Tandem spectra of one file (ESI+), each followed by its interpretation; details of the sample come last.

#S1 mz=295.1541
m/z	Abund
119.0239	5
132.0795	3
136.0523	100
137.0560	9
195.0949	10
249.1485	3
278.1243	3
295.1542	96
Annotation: Ranked ion formulas (unconfirmed): C16H23O5+, score 0.25. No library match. Retention time: 1.9 min.

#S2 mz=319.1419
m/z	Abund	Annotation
86.0667	10
151.0400	7
157.0533	6
159.0921	45	C10H11N2+ (C5H8N2O4 lost)
160.0929	7
173.1093	19
187.0910	31
201.1056	8
203.0632	10
231.0622	22
259.1064	26	C14H15N2O3+ (CH4N2O lost)
260.1109	6
277.1182	75	C14H17N2O4+ (CH2N2 lost)
278.1168	9
284.1003	14
302.1123	14	C15H16N3O4+ (NH3 lost)
317.1406	9
319.1410	100	precursor
Annotation: Best ion formula, uncertain: C15H19N4O4+. Retention time: 1.9 min.

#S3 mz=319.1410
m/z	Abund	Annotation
86.0669	8
114.0638	6
132.0211	8
132.0789	7
159.0929	49
173.1069	6	C11H13N2+ (C4H6N2O4 lost)
187.0894	23
202.0806	6
203.0645	10
231.0628	19	C11H9N3O3+•
233.1252	6
259.1057	16
277.1178	73	C14H17N2O4+ (CH2N2 lost)
278.1212	12
284.1023	12	C15H14N3O3+ (H2O + NH3 lost)
302.1130	19	C15H16N3O4+ (NH3 lost)
317.1389	9
319.1411	100	precursor
Annotation: Best ion formula, uncertain: C15H19N4O4+. Retention time: 1.9 min.

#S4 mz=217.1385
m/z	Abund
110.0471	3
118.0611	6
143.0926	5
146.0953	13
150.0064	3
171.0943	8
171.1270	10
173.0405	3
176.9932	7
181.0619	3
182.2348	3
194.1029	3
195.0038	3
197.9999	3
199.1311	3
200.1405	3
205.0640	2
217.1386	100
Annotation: Formula: undetermined. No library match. Retention time: 1.9 min.

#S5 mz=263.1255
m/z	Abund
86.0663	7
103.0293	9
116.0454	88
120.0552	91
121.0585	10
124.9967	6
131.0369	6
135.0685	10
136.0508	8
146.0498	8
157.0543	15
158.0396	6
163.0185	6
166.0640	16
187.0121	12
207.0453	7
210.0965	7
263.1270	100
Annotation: Low-mass fragments fit 120.0552 C6H6N3+. Formula: undetermined. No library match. Retention time: 1.9 min.

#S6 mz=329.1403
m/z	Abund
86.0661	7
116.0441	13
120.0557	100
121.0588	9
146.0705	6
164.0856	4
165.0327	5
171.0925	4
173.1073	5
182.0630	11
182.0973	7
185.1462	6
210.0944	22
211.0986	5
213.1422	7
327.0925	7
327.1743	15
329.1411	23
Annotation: Low-mass fragments fit 146.0705 C8H8N3+. Ranked ion formulas (unconfirmed): C12H21N6O3S+, score 0.19. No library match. Retention time: 2.0 min.

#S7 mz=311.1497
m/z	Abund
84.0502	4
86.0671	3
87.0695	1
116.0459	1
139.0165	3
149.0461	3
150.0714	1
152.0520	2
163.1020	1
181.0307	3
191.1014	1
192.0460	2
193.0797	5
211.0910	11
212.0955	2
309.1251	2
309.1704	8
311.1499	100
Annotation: Formula: undetermined. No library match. Retention time: 2.1 min.

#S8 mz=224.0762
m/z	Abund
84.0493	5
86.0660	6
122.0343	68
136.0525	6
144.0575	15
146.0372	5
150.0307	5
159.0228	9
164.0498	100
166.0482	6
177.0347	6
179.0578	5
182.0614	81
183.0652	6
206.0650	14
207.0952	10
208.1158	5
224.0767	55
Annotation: Neutral losses: H2O to 206.0650. Low-mass fragments fit 122.0343 C5H4N3O+. Formula: undetermined. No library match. Retention time: 2.1 min.

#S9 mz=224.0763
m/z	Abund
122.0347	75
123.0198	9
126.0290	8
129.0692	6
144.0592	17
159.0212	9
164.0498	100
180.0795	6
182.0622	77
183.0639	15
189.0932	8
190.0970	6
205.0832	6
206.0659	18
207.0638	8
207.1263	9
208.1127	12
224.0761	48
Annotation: Low-mass fragments fit 122.0347 C5H4N3O+. Formula: undetermined. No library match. Retention time: 2.1 min.

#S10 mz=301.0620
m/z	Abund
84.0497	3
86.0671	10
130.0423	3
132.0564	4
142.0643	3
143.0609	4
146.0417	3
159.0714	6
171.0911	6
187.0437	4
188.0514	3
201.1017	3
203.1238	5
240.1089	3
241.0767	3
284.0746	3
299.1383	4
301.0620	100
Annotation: Low-mass fragments fit 171.0911 C11H11N2+, 143.0609 C9H7N2+, 142.0643 C10H8N+. Formula: undetermined. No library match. Retention time: 2.2 min.

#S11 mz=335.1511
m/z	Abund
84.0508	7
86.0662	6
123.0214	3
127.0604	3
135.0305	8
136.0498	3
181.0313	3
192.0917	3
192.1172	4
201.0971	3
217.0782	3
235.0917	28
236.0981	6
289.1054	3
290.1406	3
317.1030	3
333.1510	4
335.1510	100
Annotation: Formula: undetermined. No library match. Retention time: 2.2 min.

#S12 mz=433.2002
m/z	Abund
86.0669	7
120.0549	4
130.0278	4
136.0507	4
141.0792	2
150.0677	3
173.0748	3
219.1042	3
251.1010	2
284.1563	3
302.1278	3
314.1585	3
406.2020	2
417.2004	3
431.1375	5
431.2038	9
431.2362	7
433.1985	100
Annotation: Low-mass fragments fit 120.0549 C6H6N3+. Formula: undetermined. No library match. Retention time: 2.2 min.

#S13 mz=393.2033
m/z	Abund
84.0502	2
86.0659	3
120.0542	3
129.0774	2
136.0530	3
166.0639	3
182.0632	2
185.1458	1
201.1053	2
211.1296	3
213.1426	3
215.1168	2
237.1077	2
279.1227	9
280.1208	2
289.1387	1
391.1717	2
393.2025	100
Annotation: Formula: undetermined. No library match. Retention time: 2.3 min.

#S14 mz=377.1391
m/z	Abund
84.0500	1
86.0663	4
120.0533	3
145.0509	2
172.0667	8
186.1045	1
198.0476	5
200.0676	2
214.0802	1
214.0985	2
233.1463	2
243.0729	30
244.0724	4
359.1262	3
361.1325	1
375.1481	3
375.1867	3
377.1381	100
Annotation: Neutral losses: H2O to 359.1262. Ranked ion formulas (unconfirmed): C15H25N2O7S+, score 0.15. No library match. Retention time: 2.3 min.

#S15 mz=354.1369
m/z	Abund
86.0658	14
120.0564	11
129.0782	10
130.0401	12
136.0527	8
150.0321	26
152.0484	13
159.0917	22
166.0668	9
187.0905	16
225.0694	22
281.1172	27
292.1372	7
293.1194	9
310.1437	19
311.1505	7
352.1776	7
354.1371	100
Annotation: Low-mass fragments fit 159.0917 C10H11N2+. Formula: undetermined. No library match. Retention time: 2.3 min.

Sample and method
Organism: Homo sapiens
MS platform: maXis
Study design: Evaluation of a fecal sampling kit by LC-MS, comparing swab storage solutions of 95% versus 100% ethanol. Kit components (swabs, solutions) and solvents were run as blanks alongside human fecal swab samples.
Material: feces on swab
Treatment: storage in 95% ethanol
Study: 20200205 FecalKit LCMS Evaluation
Accession: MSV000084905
